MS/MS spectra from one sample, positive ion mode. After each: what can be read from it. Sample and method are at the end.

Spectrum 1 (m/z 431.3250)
413.3053 (100), 414.3082 (35), 159.1190 (24), 95.0855 (22, C7H11+), 145.1014 (20, C11H13+), 147.1170 (19, C11H15+), 107.0856 (17, C8H11+), 355.2627 (17, C24H35O2+ loss of C2H8N2O), 213.1638 (17, C16H21+), 395.2953 (16), 161.1325 (16, C12H17+), 81.0700 (16, C6H9+), 255.2102 (16, C19H27+), 119.0857 (15, C9H11+), 135.1169 (14, C10H15+), 133.1015 (13, C10H13+), 121.1013 (12, C9H13+), 227.1793 (12, C17H23+), 109.1013 (12, C8H13+), 173.1326 (12, C13H17+), 93.0699 (12, C7H9+), 105.0700 (12, C8H9+)
Interpretation: Tentative composition C26H43N2O3+. Another ion of the same compound would help confirm this. Retention 240 s.

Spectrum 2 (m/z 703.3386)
343.1651 (100, C19H23N2O4+), 297.1841 (62, C20H25O2+), 290.1012 (59, C15H16NO5+), 578.2485 (46, C31H36N3O8+), 292.1171 (39, C15H18NO5+), 455.1815 (36, C24H27N2O7+), 454.1720 (30), 381.1439 (30, C21H21N2O5+), 591.3183 (26, C33H43N4O6+), 453.1658 (24, C24H25N2O7+), 415.1879 (20), 579.2479 (16), 355.1916 (16), 382.1561 (14, C24H20N3O2+), 373.2051 (13), 411.1632 (12, C20H27O9+), 371.1872 (12), 703.3464 (12), 355.2680 (12, C18H35N4O3+), 437.1794 (11), 456.1941 (11, C27H26N3O4+), 580.2729 (11, C36H38NO6+)
Interpretation: Likely formula C38H46N4O9 ([M+H]+, ion C38H47N4O9+). Retention 242 s.

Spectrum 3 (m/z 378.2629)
297.1841 (100, C20H25O2+ loss of C2H11NO2), 315.1951 (75, C20H27O3+ loss of C2H9NO), 269.1894 (33, C19H25O+), 298.1873 (22), 316.1984 (20), 251.1833 (16), 270.1928 (12), 81.0700 (11, C6H9+), 95.0865 (10, C7H11+), 211.1489 (10), 341.2545 (10), 126.0238 (9), 195.1199 (7), 93.0708 (7, C7H9+), 342.2574 (7), 157.1032 (6), 109.1023 (6, C8H13+), 107.0867 (6, C8H11+), 131.0871 (6), 121.1027 (6), 159.1188 (6), 83.0863 (5, C6H11+)
Interpretation: Likely formula C22H32O4 ([M+NH4]+, ion C22H36NO4+). Retention 241 s.

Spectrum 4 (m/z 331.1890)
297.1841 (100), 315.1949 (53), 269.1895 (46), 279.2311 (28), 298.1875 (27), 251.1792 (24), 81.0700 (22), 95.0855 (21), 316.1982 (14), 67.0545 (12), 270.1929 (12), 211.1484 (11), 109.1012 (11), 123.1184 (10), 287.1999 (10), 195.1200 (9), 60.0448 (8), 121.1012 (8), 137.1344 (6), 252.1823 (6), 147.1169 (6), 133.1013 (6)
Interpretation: Ion formula C20H27O4+; adduct and structure open. Retention 241 s.

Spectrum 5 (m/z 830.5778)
371.2580 (100, C24H35O3+), 407.2793 (67, C24H39O5+), 389.2685 (64, C24H37O4+), 353.2473 (51, C24H33O2+), 372.2613 (20), 408.2825 (15), 355.2625 (13, C24H35O2+), 390.2719 (13), 335.2363 (12, C24H31O+), 373.2727 (11, C24H37O3+), 354.2510 (10), 325.2520 (7, C23H33O+), 424.3056 (6, C24H42NO5+), 391.2824 (5, C24H39O4+), 213.1638 (4, C16H21+), 245.1533 (4, C16H21O2+), 231.1743 (4, C16H23O+)
Interpretation: [2M+NH4]+ of C24H38O5; probably 3-Dehydrocholic acid, CC(CCC(=O)O)C1CCC2C3C(O)CC4CC(=O)CCC4(C)C3CC(O)C12C or a near isomer. Another ion of the same compound would help confirm this. Retention 246 s.

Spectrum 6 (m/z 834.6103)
355.2630 (100, C24H35O2+), 373.2736 (64, C24H37O3+), 356.2666 (27), 374.2774 (17), 337.2521 (16, C24H33O+), 159.1168 (15, C12H15+), 161.1325 (9, C12H17+), 426.3219 (8, C24H44NO5+), 427.2455 (8), 391.2840 (7, C24H39O4+), 81.0699 (6, C6H9+), 319.2413 (6, C24H31+), 173.1322 (6, C13H17+), 147.1170 (5, C11H15+), 213.1639 (5, C16H21+), 145.1015 (4, C11H13+), 338.2556 (4), 95.0854 (4, C7H11+)
Interpretation: Tentative composition C48H84NO10+. Retention 239 s.

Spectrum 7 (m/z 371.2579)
355.2627 (100), 371.2577 (81, precursor), 159.1167 (58, C12H15+), 353.2471 (52, C24H33O2+ loss of H2O), 133.1012 (42, C10H13+), 147.1168 (39, C11H15+), 229.1584 (37, C16H21O+), 95.0854 (37, C7H11+), 161.1322 (36, C12H17+), 119.0856 (34, C9H11+), 261.1844 (33, C17H25O2+), 107.0854 (30, C8H11+), 123.0804 (29, C8H11O+), 105.0698 (28, C8H9+), 121.1012 (27, C9H13+), 335.2361 (27, C24H31O+ loss of 2 H2O), 81.0699 (27, C6H9+), 145.1012 (26, C11H13+), 173.1324 (26, C13H17+), 109.1011 (25, C8H13+), 135.1168 (25, C10H15+), 199.1482 (23, C15H19+)
Interpretation: Ion formula C24H35O3+; adduct and structure open. May be an in-source fragment. Retention 245 s.

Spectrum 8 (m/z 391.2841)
355.2629 (100, C24H35O2+ loss of 2 H2O), 356.2663 (32), 159.1168 (30, C12H15+), 373.2734 (22, C24H37O3+ loss of H2O), 337.2520 (21, C24H33O+ loss of 3 H2O), 161.1324 (19, C12H17+), 147.1169 (15, C11H15+), 81.0700 (13, C6H9+), 173.1325 (12, C13H17+), 133.1013 (11, C10H13+), 135.1169 (11, C10H15+), 145.1013 (10, C11H13+), 199.1483 (10, C15H19+), 213.1638 (10, C16H21+), 121.1012 (9, C9H13+), 95.0855 (9, C7H11+), 109.1012 (9, C8H13+), 107.0855 (9, C8H11+), 119.0856 (8, C9H11+), 105.0699 (8, C8H9+), 319.2413 (7, C24H31+ loss of H8O4), 175.1482 (7, C13H19+)
Interpretation: [M+H-H2O]+ of C24H40O5; probably cholic acid, CC(CCC(=O)O)C1CCC2C3C(O)CC4CC(O)CCC4(C)C3CC(O)C12C or a near isomer. Retention 238 s.
Chance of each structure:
  cholic acid, CC(CCC(=O)O)C1CCC2C3C(O)CC4CC(O)CCC4(C)C3CC(O)C12C as [M+H-H2O]+: 0.35
  CC(CCC(=O)O)C1CCC2C3CCC4CC(O)CCC4(C)C34OC4CC12C as [M+H]+: 0.04
  3beta-Hydroxy-11-oxo-5beta-cholan-24-oic Acid, CC(CCC(=O)O)C1CCC2C3CCC4CC(O)CCC4(C)C3C(=O)CC12C as [M+H]+: 0.04
  CC(CCC(=O)O)C1CCC2C3C(O)CC4CC(O)CCC4(C)C3C(O)CC12C as [M+H-H2O]+: 0.04
  3alpha,12alpha,15alpha-Trihydroxy-5beta-cholan-24-oic Acid, CC(CCC(=O)O)C1CC(O)C2C3CCC4CC(O)CCC4(C)C3CC(O)C12C as [M+H-H2O]+: 0.04
  not listed: 0.49

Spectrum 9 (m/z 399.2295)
168.1019 (100, C9H14NO2+), 274.1432 (57, C16H20NO3+), 293.1851 (31, C16H25N2O3+), 107.0491 (24, C7H7O+), 275.1749 (18, C16H23N2O2+), 150.0914 (17, C9H12NO+), 108.0808 (16, C7H10N+), 214.1227 (14, C14H16NO+), 399.2288 (13, precursor), 169.1053 (11), 275.1460 (11), 109.1012 (8, C8H13+), 126.0915 (8, C7H12NO+), 381.3169 (7), 81.0700 (7, C6H9+), 294.1886 (7), 83.0856 (6, C6H11+), 339.2059 (6, C21H27N2O2+ loss of C2H4O2), 180.1021 (6, C10H14NO2+), 107.0855 (5, C8H11+), 256.1327 (5, C16H18NO2+), 159.1167 (5, C12H15+)
Interpretation: Likely formula C23H30N2O4 ([M+H]+, ion C23H31N2O4+). Retention 242 s.

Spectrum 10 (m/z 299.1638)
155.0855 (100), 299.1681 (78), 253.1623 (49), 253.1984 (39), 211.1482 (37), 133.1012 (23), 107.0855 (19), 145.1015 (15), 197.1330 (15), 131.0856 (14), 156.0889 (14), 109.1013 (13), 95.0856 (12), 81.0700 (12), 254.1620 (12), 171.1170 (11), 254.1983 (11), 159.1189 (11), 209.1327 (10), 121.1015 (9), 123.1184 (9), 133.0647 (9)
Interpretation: By mass alone: 171.1170 C13H15+, 155.0855 C12H11+, 145.1015 C11H13+, 133.1012 C10H13+, 131.0856 C10H11+, 121.1015 C9H13+, 109.1013 C8H13+, 107.0855 C8H11+, 95.0856 C7H11+, 81.0700 C6H9+. Retention 245 s.

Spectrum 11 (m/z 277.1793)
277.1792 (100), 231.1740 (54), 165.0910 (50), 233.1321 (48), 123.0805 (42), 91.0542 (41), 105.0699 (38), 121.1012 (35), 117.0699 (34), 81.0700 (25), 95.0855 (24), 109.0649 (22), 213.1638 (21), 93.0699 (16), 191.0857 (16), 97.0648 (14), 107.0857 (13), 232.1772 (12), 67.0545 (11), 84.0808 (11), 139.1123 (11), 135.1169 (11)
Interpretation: Mass differences fit CH2O2 to 231.1740, CH2O2 + H2O to 213.1638. By mass alone: 135.1169 C10H15+, 121.1012 C9H13+, 117.0699 C9H9+, 107.0857 C8H11+, 105.0699 C8H9+, 95.0855 C7H11+, 93.0699 C7H9+, 91.0542 C7H7+, 84.0808 C5H10N+, 81.0700 C6H9+, 67.0545 C5H7+. Commonly read as 91.0542 (benzyl or tropylium), 84.0808 (lysine or pipecolate immonium), though other structures fit. Retention 244 s.

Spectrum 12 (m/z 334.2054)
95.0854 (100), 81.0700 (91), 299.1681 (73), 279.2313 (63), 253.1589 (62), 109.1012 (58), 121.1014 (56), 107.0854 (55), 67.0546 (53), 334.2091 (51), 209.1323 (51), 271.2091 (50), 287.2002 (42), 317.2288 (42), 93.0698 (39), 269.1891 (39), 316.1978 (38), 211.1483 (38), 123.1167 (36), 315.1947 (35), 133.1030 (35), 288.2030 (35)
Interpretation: Mass differences fit H2O + NH3 to 299.1681. By mass alone: 123.1167 C9H15+, 121.1014 C9H13+, 109.1012 C8H13+, 107.0854 C8H11+, 95.0854 C7H11+, 93.0698 C7H9+, 81.0700 C6H9+, 67.0546 C5H7+. Retention 244 s.

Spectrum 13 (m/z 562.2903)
429.3008 (100, C24H45O4S+), 75.0265 (96, C3H7S+), 428.2987 (66), 482.3477 (40, C27H48NO6+ loss of OS2), 413.3056 (32, C24H45O3S+), 92.0528 (32, C3H10NS+), 430.3036 (26), 337.2521 (25, C24H33O+), 431.3149 (19), 446.3097 (18), 319.2420 (17, C24H31+), 483.3511 (15), 411.2899 (14, C24H43O3S+), 85.0285 (13, C4H5O2+), 174.0949 (13, C8H16NOS+), 159.1168 (12, C12H15+), 213.1639 (12, C16H21+), 209.1331 (11, C16H17+), 126.0221 (10, C2H8NO3S+), 227.1796 (10, C17H23+), 81.0700 (9, C6H9+), 121.1012 (9, C9H13+)
Interpretation: Tentative composition C27H48NO7S2+. A better scan would help confirm this. Retention 240 s.

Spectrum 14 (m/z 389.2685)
355.2627 (100), 371.2578 (85, C24H35O3+ loss of H2O), 353.2472 (85, C24H33O2+ loss of 2 H2O), 159.1167 (73, C12H15+), 373.2732 (48), 133.1012 (35, C10H13+), 335.2362 (35, C24H31O+ loss of 3 H2O), 145.1012 (31, C11H13+), 105.0698 (31, C8H9+), 372.2612 (29), 354.2505 (29), 107.0855 (29, C8H11+), 147.1168 (28, C11H15+), 95.0854 (27, C7H11+), 199.1483 (27, C15H19+), 81.0699 (26, C6H9+), 161.1323 (23, C12H17+), 213.1638 (23, C16H21+), 173.1324 (22, C13H17+), 119.0856 (21, C9H11+), 337.2517 (21), 135.1169 (21, C10H15+)
Interpretation: Ion formula C24H37O4+; adduct and structure open. May be an in-source fragment. Retention 245 s.

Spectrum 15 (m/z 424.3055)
355.2629 (100), 371.2580 (93, C24H35O3+ loss of 2 H2O + NH3), 353.2472 (54, C24H33O2+ loss of H9NO3), 373.2733 (53), 159.1167 (39, C12H15+), 389.2685 (28, C24H37O4+ loss of H2O + NH3), 372.2614 (27), 337.2520 (20), 147.1169 (17, C11H15+), 133.1013 (16, C10H13+), 335.2365 (16, C24H31O+ loss of H11NO4), 354.2507 (16), 161.1323 (16, C12H17+), 213.1638 (15, C16H21+), 145.1012 (15, C11H13+), 105.0699 (15, C8H9+), 199.1483 (13, C15H19+), 81.0700 (13, C6H9+), 173.1325 (13, C13H17+), 95.0854 (13, C7H11+), 407.2793 (11, C24H39O5+ loss of NH3), 391.2836 (11)
Interpretation: Ion formula C24H42NO5+; adduct and structure open. Class: Steroids and steroid derivatives. Retention 246 s.

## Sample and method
Species: Mus musculus
Mass spectrometer: Q-Exactive
Study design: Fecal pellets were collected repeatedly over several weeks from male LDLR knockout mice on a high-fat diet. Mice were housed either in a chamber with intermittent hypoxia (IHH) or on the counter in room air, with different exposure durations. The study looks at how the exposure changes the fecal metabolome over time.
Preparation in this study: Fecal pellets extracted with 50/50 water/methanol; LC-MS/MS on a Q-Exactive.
Medium: high-fat diet
Material: feces
Dose: 8 weeks
Treatment: room air control
Time: collection 14
Genotype: LDLR knockout
Extract: 50/50 water/methanol
Cage: 3
Setting: On counter
Latitude and longitude as deposited: 32.84 N, 117.26 W
Project: Mouse Fecal Metabolites
